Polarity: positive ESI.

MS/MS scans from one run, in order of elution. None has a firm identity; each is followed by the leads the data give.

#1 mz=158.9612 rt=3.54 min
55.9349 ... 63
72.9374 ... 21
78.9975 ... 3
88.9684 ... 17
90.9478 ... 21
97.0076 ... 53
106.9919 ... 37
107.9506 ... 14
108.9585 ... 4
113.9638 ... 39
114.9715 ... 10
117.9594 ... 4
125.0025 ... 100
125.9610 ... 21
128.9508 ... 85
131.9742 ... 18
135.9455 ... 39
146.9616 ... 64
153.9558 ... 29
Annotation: Likely inorganic or metal-containing ion. Estimated probability 0.80.

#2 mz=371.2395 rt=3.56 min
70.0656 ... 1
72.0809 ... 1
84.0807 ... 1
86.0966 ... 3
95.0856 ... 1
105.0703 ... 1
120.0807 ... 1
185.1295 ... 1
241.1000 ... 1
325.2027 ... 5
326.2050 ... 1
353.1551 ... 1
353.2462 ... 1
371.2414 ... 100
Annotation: Fragments with one fitting formula: 120.0807 C8H10N+, 105.0703 C8H9+, 95.0856 C7H11+, 86.0966 C5H12N+, 84.0807 C5H10N+, 72.0809 C4H10N+, 70.0656 C4H8N+. Possible markers: 120.0807 (phenylalanine immonium), 86.0966 (leucine or isoleucine immonium). Formula: undetermined. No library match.

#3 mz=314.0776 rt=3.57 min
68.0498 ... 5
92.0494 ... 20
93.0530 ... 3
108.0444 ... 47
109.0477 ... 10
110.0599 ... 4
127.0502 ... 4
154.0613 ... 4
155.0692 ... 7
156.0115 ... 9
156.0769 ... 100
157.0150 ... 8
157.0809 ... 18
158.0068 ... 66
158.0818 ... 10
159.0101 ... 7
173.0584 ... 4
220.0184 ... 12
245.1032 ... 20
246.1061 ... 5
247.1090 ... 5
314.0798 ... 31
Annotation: Fragments with one fitting formula: 158.0818 C7H12NO3+, 156.0769 C6H10N3O2+, 108.0444 C6H6NO+, 92.0494 C6H6N+, 68.0498 C4H6N+. Formula: undetermined. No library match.

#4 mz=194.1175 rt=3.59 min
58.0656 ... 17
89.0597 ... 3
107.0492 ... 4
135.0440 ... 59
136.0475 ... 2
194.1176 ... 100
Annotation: Tentatively (4-carboxyphenyl)methyl-trimethylazanium, C[N+](C)(C)Cc1ccc(C(=O)O)cc1 (C11H16NO2, [M]+). Estimated probability 0.58.
Peaks: 58.0656: C3H8N+; 107.0492: C7H7O+; 135.0440: C8H7O2+; 194.1176: C11H16NO2+ precursor
Chance of each structure for C11H16NO2 [M]+: (4-carboxyphenyl)methyl-trimethylazanium, C[N+](C)(C)Cc1ccc(C(=O)O)cc1: 58%; (3-carboxyphenyl)methyl-trimethylazanium, C[N+](C)(C)Cc1cccc(C(=O)O)c1: 6%; something else: 36%

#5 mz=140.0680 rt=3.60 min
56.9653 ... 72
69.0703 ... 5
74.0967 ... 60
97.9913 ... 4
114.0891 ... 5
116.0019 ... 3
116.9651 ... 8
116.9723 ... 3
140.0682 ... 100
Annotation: Ion formula probably C5H11NNaO2+. This spectrum alone may not be enough to confirm it. Much of the strong signal is not assigned to this ion.

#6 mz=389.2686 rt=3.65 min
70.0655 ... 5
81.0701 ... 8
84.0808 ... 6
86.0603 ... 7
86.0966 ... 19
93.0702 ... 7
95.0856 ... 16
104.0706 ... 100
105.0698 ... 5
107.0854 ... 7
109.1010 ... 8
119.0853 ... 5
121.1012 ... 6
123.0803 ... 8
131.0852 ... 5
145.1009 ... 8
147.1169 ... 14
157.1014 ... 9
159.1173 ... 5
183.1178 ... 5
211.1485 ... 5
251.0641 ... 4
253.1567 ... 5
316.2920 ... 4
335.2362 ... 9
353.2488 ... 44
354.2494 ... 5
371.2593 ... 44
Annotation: Neutral losses: H2O to 371.2593, 2 H2O to 353.2488. Fragments with one fitting formula: 159.1173 C12H15+, 157.1014 C12H13+, 147.1169 C11H15+, 145.1009 C11H13+, 131.0852 C10H11+, 123.0803 C8H11O+, 121.1012 C9H13+, 119.0853 C9H11+, 109.1010 C8H13+, 107.0854 C8H11+, 104.0706 C4H10NO2+, 95.0856 C7H11+, 93.0702 C7H9+, 86.0966 C5H12N+, 86.0603 C4H8NO+, 84.0808 C5H10N+, 81.0701 C6H9+. Possible markers: 86.0966 (leucine or isoleucine immonium). Formula: undetermined. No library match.

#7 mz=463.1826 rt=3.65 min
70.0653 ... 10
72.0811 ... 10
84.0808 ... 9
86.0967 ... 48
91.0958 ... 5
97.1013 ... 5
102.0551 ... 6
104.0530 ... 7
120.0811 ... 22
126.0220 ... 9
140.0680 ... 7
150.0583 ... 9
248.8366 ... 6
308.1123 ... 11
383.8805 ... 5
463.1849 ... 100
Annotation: [M+Na]+ of C24H28N2O6, probably Diferuloyl putrescine, COc1cc(C=CC(=O)NCCCCNC(=O)C=Cc2ccc(O)c(OC)c2)ccc1O. This ion alone may not settle the call. Estimated probability 0.80.
Peaks: 70.0653: C4H8N+; 72.0811: C4H10N+; 84.0808: C5H10N+; 86.0967: C5H12N+; 97.1013: C7H13+; 102.0551: C4H8NO2+; 120.0811: C8H10N+; 140.0680: C5H11NNaO2+; 308.1123: C15H18NO6+; 463.1849: C24H28N2NaO6+ precursor

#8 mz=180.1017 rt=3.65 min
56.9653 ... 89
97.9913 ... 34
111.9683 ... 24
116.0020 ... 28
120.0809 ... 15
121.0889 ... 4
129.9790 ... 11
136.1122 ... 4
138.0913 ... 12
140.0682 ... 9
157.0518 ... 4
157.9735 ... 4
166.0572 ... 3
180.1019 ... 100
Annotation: Ion formula C10H14NO2+; adduct and structure open. Much of the strong signal is not assigned to this ion.

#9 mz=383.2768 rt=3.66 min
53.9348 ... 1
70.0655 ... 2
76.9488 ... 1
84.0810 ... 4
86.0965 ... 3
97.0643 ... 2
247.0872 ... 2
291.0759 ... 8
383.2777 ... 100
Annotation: Fragments with one fitting formula: 86.0965 C5H12N+, 84.0810 C5H10N+, 70.0655 C4H8N+. Possible markers: 86.0965 (leucine or isoleucine immonium), 84.0810 (lysine or pipecolate immonium), 70.0655 (proline immonium). Formula: undetermined. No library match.

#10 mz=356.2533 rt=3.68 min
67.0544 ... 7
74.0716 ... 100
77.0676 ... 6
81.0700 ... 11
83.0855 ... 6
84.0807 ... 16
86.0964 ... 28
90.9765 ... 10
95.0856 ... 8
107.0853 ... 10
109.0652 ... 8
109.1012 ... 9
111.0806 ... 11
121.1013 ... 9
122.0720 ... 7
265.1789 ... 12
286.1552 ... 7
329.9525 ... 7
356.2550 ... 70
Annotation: Ion formula probably C18H34N3O4+. This scan alone may not settle the call. Estimated probability 0.58.
Peaks: 67.0544: C5H7+; 81.0700: C6H9+; 83.0855: C6H11+; 84.0807: C5H10N+; 86.0964: C5H12N+; 95.0856: C7H11+; 107.0853: C8H11+; 109.0652: C7H9O+; 109.1012: C8H13+; 111.0806: C7H11O+; 121.1013: C9H13+; 122.0720: C6H8N3+; 356.2550: C18H34N3O4+ precursor

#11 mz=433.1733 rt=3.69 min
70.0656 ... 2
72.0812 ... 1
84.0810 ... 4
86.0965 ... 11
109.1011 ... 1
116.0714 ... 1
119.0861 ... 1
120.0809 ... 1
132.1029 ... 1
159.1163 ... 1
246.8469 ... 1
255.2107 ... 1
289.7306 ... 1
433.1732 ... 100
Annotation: Tentatively COc1cc(C=CC(=O)NCCCCNC(=O)C=Cc2ccc(O)cc2)ccc1O (C23H26N2O5, [M+Na]+). Likely class: Cinnamic acids and derivatives. This ion alone may not settle the call. Estimated probability 0.66.
Peaks: 70.0656: C4H8N+; 72.0812: C4H10N+; 84.0810: C5H10N+; 86.0965: C5H12N+; 109.1011: C8H13+; 116.0714: C5H10NO2+; 119.0861: C9H11+; 120.0809: C8H10N+; 132.1029: C6H14NO2+; 159.1163: C12H15+; 433.1732: C23H26N2NaO5+ precursor

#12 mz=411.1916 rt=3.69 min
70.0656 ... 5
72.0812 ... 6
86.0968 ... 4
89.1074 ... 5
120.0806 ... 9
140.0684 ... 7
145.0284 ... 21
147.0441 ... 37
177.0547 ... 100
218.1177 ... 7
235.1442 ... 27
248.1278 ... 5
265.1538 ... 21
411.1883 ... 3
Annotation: Tentatively COc1cc(C=CC(=O)NCCCCNC(=O)C=Cc2ccc(O)cc2)ccc1O (C23H26N2O5, [M+H]+). Estimated probability 0.70.
Peaks: 70.0656: C4H8N+; 72.0812: C4H10N+; 86.0968: C5H12N+; 89.1074: C4H13N2+; 120.0806: C8H10N+; 145.0284: C9H5O2+; 147.0441: C9H7O2+; 177.0547: C10H9O3+; 218.1177: C13H16NO2+; 235.1442: C13H19N2O2+; 248.1278: C14H18NO3+; 265.1538: C14H21N2O3+; 411.1883: C23H27N2O5+ precursor
Chance of each structure for C23H26N2O5 [M+H]+: COc1cc(C=CC(=O)NCCCCNC(=O)C=Cc2ccc(O)cc2)ccc1O: 70%; Coumaroyl feruloylputrescine, COc1cc(C=CC(=O)N(CCCCN)C(=O)C=Cc2ccc(O)cc2)ccc1O: 4%; something else: 26%

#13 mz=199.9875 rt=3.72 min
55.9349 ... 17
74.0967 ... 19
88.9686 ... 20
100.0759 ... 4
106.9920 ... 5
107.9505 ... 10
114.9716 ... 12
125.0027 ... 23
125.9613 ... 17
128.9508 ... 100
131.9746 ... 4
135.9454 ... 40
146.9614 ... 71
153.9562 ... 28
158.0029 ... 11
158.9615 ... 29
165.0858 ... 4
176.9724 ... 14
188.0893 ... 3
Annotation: Likely inorganic or metal-containing ion. Estimated probability 0.80.

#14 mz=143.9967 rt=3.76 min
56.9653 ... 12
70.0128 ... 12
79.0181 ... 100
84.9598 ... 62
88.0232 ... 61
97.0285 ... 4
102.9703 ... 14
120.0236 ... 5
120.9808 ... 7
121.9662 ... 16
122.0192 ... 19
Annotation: Likely inorganic or metal-containing ion. This scan alone may not settle the call. Estimated probability 0.78.

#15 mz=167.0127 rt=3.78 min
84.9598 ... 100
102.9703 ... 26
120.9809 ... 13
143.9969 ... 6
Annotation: Likely inorganic or metal-containing ion. Estimated probability 0.80.

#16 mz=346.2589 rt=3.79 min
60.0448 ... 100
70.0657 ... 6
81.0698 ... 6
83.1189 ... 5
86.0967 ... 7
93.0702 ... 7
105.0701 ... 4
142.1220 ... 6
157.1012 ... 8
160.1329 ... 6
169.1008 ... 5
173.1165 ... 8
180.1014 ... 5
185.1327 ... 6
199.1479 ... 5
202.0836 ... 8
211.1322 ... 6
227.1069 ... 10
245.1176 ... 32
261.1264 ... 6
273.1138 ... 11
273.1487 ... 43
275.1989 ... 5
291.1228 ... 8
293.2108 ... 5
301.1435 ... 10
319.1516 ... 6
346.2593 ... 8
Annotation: Ion formula probably C18H36NO5+. This scan alone may not settle the call. Estimated probability 0.73.
Peaks: 60.0448: C2H6NO+; 70.0657: C4H8N+; 81.0698: C6H9+; 86.0967: C5H12N+; 93.0702: C7H9+; 105.0701: C8H9+; 142.1220: C8H16NO+; 157.1012: C12H13+; 160.1329: C8H18NO2+; 169.1008: C13H13+; 173.1165: C9H17O3+; 180.1014: C10H14NO2+; 185.1327: C14H17+; 199.1479: C15H19+; 293.2108: C18H29O3+; 346.2593: C18H36NO5+ precursor

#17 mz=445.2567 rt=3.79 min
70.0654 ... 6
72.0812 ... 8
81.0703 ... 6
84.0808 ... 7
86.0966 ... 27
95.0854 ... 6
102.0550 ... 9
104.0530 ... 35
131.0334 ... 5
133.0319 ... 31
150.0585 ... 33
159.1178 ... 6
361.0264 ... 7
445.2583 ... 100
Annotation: Fragments with one fitting formula: 102.0550 C4H8NO2+, 95.0854 C7H11+, 86.0966 C5H12N+, 84.0808 C5H10N+, 81.0703 C6H9+, 72.0812 C4H10N+, 70.0654 C4H8N+. Possible markers: 86.0966 (leucine or isoleucine immonium), 84.0808 (lysine or pipecolate immonium), 70.0654 (proline immonium). Formula: undetermined. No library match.

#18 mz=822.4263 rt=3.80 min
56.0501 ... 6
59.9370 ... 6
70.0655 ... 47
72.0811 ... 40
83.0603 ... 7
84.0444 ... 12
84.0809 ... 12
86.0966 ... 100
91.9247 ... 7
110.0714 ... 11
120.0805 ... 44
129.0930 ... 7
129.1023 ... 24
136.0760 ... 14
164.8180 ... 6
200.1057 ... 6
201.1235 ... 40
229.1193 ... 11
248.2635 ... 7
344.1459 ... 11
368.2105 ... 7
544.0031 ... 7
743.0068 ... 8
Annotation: Ion C38H60N7O13+, likely [M+H]+ of C38H59N7O13; structure open. This scan alone may not settle the call. Estimated probability 0.85.
Peaks: 56.0501: C3H6N+; 70.0655: C4H8N+; 72.0811: C4H10N+; 83.0603: C4H7N2+; 84.0444: C4H6NO+; 84.0809: C5H10N+; 86.0966: C5H12N+; 110.0714: C5H8N3+; 120.0805: C8H10N+; 129.1023: C6H13N2O+; 136.0760: C8H10NO+; 201.1235: C9H17N2O3+

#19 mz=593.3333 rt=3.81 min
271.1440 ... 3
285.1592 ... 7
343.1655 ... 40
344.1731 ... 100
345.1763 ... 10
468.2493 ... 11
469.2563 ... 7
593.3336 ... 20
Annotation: Ion C33H45N4O6+, likely [M+H]+ of C33H44N4O6; structure open. Likely class: Tetrapyrroles and derivatives. Estimated probability 0.74.
Peaks: 285.1592: C17H21N2O2+; 343.1655: C19H23N2O4+; 344.1731: C19H24N2O4+•; 468.2493: C26H34N3O5+; 593.3336: C33H45N4O6+ precursor
Chance of each structure for C33H44N4O6 [M+H]+: CCC1=C(C)C(Cc2[nH]c(C=C3N=C(CC4NC(=O)C(C)C4CC)C(C)=C3CCC(=O)O)c(CCC(=O)O)c2C)NC1=O (in silico): 16%; something else: 84%
